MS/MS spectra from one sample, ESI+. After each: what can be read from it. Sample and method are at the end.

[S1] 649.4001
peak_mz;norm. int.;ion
87.045;16;
89.060;100;C4H9O2+
90.065;5;
103.076;88;C5H11O2+
104.080;5;
107.072;2;
111.045;2;
113.061;2;
117.091;8;C6H13O2+
131.072;2;
133.086;54;
134.091;4;
147.104;24;
148.106;2;
155.070;18;
173.082;2;
175.098;2;
177.112;8;C8H17O4+
217.110;4;
344.990;1;
447.358;1;
605.291;1;
Result: [M+H]+ of C29H60O15; a weak lead is COCCOCCOCCOCCOCCOCCOCCOCCOCCOCCOCCOCCOCCOCCO or something close to it. (p = 0.52). RT 3.0 min.
Candidates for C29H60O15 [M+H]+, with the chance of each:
COCCOCCOCCOCCOCCOCCOCCOCCOCCOCCOCCOCCOCCOCCO, p=40%
other, p=60%

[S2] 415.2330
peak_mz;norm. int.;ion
83.086;13;C6H11+
89.060;4;
100.076;1;
103.076;3;
106.065;3;
108.068;3;
123.092;100;C7H11N2+
124.095;9;
133.086;3;
149.071;34;C8H9N2O+
150.075;3;
167.081;59;C8H11N2O2+
168.085;5;
222.160;1;
248.139;2;
297.134;6;C16H17N4O2+
315.145;81;C16H19N4O3+
316.148;19;
317.150;2;
370.223;4;
397.223;7;C22H29N4O3+ loss of H2O
398.226;2;
Result: Ion formula probably C22H31N4O4+. (p = 0.78). RT 3.1 min.

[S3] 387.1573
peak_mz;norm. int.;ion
89.060;1;C4H9O2+
111.044;1;C6H7O2+
133.086;1;
155.070;4;
173.081;1;C8H13O4+
217.110;1;C13H15NO2+•
219.076;1;C11H11N2O3+
237.086;1;C11H13N2O4+
343.163;1;
387.158;100;C20H23N2O6+ precursor
Result: Ion formula probably C20H23N2O6+. (p = 0.63). RT 3.1 min.

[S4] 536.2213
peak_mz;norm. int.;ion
79.960;1;
89.061;6;C4H9O2+
103.076;7;C5H11O2+
104.080;1;
123.093;2;C7H11N2+
133.087;1;
177.115;1;C11H15NO+•
232.073;1;
265.950;1;
345.157;1;
466.961;1;
480.473;1;
519.204;5;
533.315;1;
536.221;100;C23H35N3NaO10+ precursor
Result: Likely formula C23H35N3O10 ([M+Na]+, ion C23H35N3NaO10+). This ion alone may not settle the call. (p = 0.84). RT 3.1 min.

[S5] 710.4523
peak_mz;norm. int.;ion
87.045;19;C4H7O2+
89.060;100;C4H9O2+
90.064;4;
103.076;97;C5H11O2+
104.079;6;
107.071;3;
117.091;7;C6H13O2+
131.070;5;C6H11O3+
133.086;68;
134.089;5;
147.101;42;C7H15O3+
148.105;3;
161.117;2;
175.096;3;
177.112;24;C8H17O4+
178.115;2;
191.128;2;
221.138;5;C10H21O5+
283.174;2;
447.345;2;
693.425;4;
710.455;7;C31H68NO16+ precursor
Result: Tentatively COCCOCCOCCOCCOCCOCCOCCOCCOCCOCCOCCOCCOCCOCCOCCO (C31H64O16, [M+NH4]+). (p = 0.62). RT 3.1 min.
Candidates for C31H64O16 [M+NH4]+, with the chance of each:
COCCOCCOCCOCCOCCOCCOCCOCCOCCOCCOCCOCCOCCOCCOCCO, p=62%
other, p=38%

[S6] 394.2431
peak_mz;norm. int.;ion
83.050;2;
88.077;6;C4H10NO+
89.061;4;C4H9O2+
101.061;1;
111.046;6;
113.061;5;
123.093;1;
155.070;37;
156.075;2;
173.081;31;C8H13O4+
174.086;1;
185.082;1;
217.107;21;C10H17O5+
218.113;1;
233.094;2;
261.133;17;C12H21O6+
262.120;1;
305.162;2;
320.164;2;
349.185;50;C16H29O8+ loss of C2H7N
350.188;7;
394.243;100;C18H36NO8+ precursor
Result: Ion formula probably C18H36NO8+. This scan alone may not settle the call. (p = 0.79). RT 3.1 min.

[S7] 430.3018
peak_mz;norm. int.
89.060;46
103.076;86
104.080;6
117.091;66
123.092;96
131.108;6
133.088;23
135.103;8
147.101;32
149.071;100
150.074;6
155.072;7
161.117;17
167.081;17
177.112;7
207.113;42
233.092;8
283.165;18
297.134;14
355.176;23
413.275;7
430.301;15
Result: Likely formula C19H40O9 ([M+NH4]+, ion C19H44NO9+). RT 3.1 min.

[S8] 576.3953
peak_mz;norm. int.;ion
87.045;5;C4H7O2+
89.060;18;C4H9O2+
101.061;1;
103.076;100;C5H11O2+
104.079;9;
113.061;1;
117.093;4;
123.093;2;
131.071;1;
133.088;12;
147.101;39;C7H15O3+
148.107;3;
149.072;2;
167.120;1;
177.115;4;
191.130;1;
193.100;7;
429.275;1;
447.353;1;
576.395;44;C26H58NO12+ precursor
Result: Likely formula C26H54O12 ([M+NH4]+, ion C26H58NO12+). Likely class: Organooxygen compounds. (p = 0.76). RT 3.1 min.
Candidates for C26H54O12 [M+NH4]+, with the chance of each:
COCCOCCOCCOCCOCCOCCOCCOCCOCCOCCOCCOC(C)C, p=47%
CCCOCCOCCOCCOCCOCCOCCOCCOCCOCCOCCOCCOC, p=10%
CCOCCOCCOCCOCCOCCOCCOCCOCCOCCOCCOCCOCC, p=3%
other, p=40%

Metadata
Source: Homo sapiens
MS platform: Q Exactive
Study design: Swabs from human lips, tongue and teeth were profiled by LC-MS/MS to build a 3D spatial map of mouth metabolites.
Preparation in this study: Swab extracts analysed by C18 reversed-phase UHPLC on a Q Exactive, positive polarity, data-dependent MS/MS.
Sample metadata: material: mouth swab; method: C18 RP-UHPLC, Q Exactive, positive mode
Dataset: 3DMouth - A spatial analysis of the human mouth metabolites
Tags: Human, Swab, Mouth, Teeth
Accession: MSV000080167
